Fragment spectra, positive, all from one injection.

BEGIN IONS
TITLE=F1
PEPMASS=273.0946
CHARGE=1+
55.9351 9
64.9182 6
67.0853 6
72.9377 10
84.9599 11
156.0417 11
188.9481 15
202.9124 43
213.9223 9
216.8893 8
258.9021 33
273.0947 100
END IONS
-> Reads as inorganic or metal-containing ion. Estimated probability 0.80. Eluted at 4.4 min. CE 40.

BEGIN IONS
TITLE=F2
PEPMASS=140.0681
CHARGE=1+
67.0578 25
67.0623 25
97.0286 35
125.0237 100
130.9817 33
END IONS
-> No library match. Formula: undetermined. The spectrum may be mixed. Eluted at 4.5 min. CE 40.

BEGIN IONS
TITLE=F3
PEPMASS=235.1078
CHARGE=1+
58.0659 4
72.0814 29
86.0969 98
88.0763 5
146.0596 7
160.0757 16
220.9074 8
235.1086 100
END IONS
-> Ion C12H15N2O3+, likely [M+H]+ of C12H14N2O3; structure open. The spectrum may be mixed. Eluted at 4.4 min. CE 40.

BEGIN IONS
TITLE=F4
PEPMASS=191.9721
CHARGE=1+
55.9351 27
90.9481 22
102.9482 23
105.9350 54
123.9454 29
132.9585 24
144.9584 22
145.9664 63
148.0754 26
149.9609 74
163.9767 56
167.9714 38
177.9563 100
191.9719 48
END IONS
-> Reads as inorganic or metal-containing ion. Estimated probability 0.80. The spectrum may be mixed. Eluted at 4.5 min. CE 40.

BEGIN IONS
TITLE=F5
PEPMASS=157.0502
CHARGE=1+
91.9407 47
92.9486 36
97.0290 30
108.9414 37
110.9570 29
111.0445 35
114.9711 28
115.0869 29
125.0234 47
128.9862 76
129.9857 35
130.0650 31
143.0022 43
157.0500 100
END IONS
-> Ion formula probably C7H9O4+. This scan alone may not settle the call. Much of the strong signal is not assigned to this ion. The spectrum may be mixed. Eluted at 4.4 min. CE 40.

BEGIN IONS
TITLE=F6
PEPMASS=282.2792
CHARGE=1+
55.0549 16 C4H7+
57.0706 16 C4H9+
69.0704 29 C5H9+
83.0859 21 C6H11+
95.0858 13 C7H11+
97.1015 19 C7H13+
100.0759 10 C5H10NO+
180.8882 15
197.8909 13
218.7722 15
247.2426 17 C18H31+
253.8807 27
265.2527 17 C18H33O+
282.2790 100 C18H36NO+ precursor
END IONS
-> Composition C18H36NO+; not identified further. Estimated probability 0.99. Eluted at 4.5 min. CE 40.

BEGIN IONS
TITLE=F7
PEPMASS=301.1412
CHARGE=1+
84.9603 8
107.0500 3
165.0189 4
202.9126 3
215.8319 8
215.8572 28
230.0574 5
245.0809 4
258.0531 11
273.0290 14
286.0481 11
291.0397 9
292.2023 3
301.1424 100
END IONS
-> Composition C16H22NaO4+; not identified further. This ion alone may not settle the call. Eluted at 4.5 min. CE 40.

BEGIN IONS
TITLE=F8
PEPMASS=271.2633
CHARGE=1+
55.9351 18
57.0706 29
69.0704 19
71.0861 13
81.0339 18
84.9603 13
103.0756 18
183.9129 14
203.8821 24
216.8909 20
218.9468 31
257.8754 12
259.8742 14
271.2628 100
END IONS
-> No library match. Formula: undetermined. Fragments with one fitting formula: 103.0756 C5H11O2+, 71.0861 C5H11+, 69.0704 C5H9+, 57.0706 C4H9+. Eluted at 4.5 min. CE 40.

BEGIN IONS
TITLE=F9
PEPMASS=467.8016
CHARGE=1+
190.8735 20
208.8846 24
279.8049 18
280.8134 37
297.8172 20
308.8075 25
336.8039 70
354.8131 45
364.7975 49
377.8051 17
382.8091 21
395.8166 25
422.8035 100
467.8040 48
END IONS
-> Reads as inorganic or metal-containing ion. Estimated probability 0.80. Eluted at 4.4 min. CE 40.

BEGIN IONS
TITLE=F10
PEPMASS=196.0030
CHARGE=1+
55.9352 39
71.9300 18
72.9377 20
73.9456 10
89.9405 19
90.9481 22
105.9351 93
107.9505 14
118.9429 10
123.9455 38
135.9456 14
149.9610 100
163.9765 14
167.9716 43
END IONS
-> Reads as inorganic or metal-containing ion. Estimated probability 0.80. Eluted at 4.5 min. CE 40.

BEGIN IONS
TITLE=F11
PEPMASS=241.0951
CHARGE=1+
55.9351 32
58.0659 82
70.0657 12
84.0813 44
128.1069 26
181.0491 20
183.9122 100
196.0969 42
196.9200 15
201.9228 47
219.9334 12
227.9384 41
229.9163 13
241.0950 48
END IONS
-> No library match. Formula: undetermined. Fragments with one fitting formula: 84.0813 C5H10N+, 70.0657 C4H8N+, 58.0659 C3H8N+. The spectrum may be mixed. Eluted at 4.5 min. CE 40.

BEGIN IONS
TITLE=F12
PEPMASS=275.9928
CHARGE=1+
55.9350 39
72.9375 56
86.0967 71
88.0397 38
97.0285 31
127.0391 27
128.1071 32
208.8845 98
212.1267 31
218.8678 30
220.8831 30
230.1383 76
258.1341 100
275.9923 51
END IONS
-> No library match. Formula: undetermined. Fragments with one fitting formula: 97.0285 C5H5O2+. The spectrum may be mixed. Eluted at 4.5 min. CE 40.

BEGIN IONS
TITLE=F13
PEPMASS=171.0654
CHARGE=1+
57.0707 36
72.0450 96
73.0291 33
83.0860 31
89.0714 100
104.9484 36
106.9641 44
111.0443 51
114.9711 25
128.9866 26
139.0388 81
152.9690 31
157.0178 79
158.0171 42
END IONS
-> Ion formula probably C8H11O4+. This ion alone may not settle the call. The spectrum may be mixed. Eluted at 4.5 min. CE 40.

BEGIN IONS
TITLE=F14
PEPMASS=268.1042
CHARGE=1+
55.9350 19
72.9378 6
84.9601 7
136.0617 75 C5H6N5+
152.0566 100 C5H6N5O+
179.8811 10
180.8880 24
183.9129 10
197.8906 35
208.8835 8
215.9010 16
235.8703 13
253.8808 65
268.1065 11 C10H14N5O4+ precursor
END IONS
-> [M+H]+ of C10H13N5O4; a weak lead is Adenosine, Nc1ncnc2c1ncn2C1OC(CO)C(O)C1O or something close to it. Estimated probability 0.58. Eluted at 4.5 min. CE 40.
Ranked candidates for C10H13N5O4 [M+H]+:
- Adenosine, Nc1ncnc2c1ncn2C1OC(CO)C(O)C1O, p=35%
- 2-(6-aminopurin-9-yl)oxane-3,4,5-triol, Nc1ncnc2c1ncn2C1OCC(O)C(O)C1O, p=3%
- not listed, p=62%

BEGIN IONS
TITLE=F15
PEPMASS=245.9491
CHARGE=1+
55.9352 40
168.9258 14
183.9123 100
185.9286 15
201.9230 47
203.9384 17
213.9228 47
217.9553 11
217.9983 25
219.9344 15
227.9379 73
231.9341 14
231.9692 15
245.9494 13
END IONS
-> Reads as inorganic or metal-containing ion. Estimated probability 0.80. Eluted at 4.5 min. CE 40.

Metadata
Organism: Triticum aestivum
Mass spectrometer: Thermo Q Exactive HF-X Orbitrap
Extract: 80% methanol
Strain: Zhengmai 7698
Material: grain
Method: positive polarity, C18
Sample: cultivar: ZM7698; sample source: wheat grains
Dataset: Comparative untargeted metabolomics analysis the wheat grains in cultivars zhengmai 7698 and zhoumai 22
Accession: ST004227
